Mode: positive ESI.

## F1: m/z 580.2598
- VS >50%: 120.081
- S 20-50%: 187.072 [C7H11N2O4+], 233.165 [C14H21N2O+], 334.140 [C16H20N3O5+]
- M 5-20%: 129.102, 136.076 [C8H10NO+], 159.077 [C6H11N2O3+], 247.130 [C10H19N2O5+], 261.160 [C15H21N2O2+], 289.119 [C15H17N2O4+]
Call: Tentative composition C30H38N5O5S+. (p = 0.53). Elutes at 2.5 min.

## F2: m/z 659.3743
- VS >50%: 200.139 [C9H18N3O2+], 228.135 [C10H18N3O3+], 300.156 [C13H22N3O5+]
- S 20-50%: 129.102, 215.139 [C10H19N2O3+], 218.114 [C8H16N3O4+], 229.118 [C10H17N2O4+], 230.114 [C9H16N3O4+], 298.176 [C14H24N3O4+], 341.219
Call: Likely formula C28H50N8O10 ([M+H]+, ion C28H51N8O10+). This scan alone may not settle the call. (p = 0.82). Elutes at 2.6 min.

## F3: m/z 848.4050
- VS >50%: 245.114 [C10H17N2O5+]
- M 5-20%: 199.108 [C9H15N2O3+], 213.124 [C10H17N2O3+], 265.119 [C13H17N2O4+], 293.113 [C14H17N2O5+], 356.145 [C15H22N3O7+], 425.203, 443.215 [C19H31N4O8+]
- W <5%: 246.117, 259.144
Call: Tentative composition C39H58N7O14+. (p = 0.79). Elutes at 2.6 min.

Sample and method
Species: Bacillus sp. BK100
Acquired on: Q Exactive
Study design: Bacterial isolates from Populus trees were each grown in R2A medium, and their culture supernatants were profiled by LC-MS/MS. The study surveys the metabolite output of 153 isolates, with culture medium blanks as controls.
This injection: strain: Bacillus sp. BK100; extract: methanol-water (1:1); material: culture supernatant; method: C18 reverse phase, positive mode, Q Exactive; medium: R2A
Dataset: Populus trees 153 microbial isolates
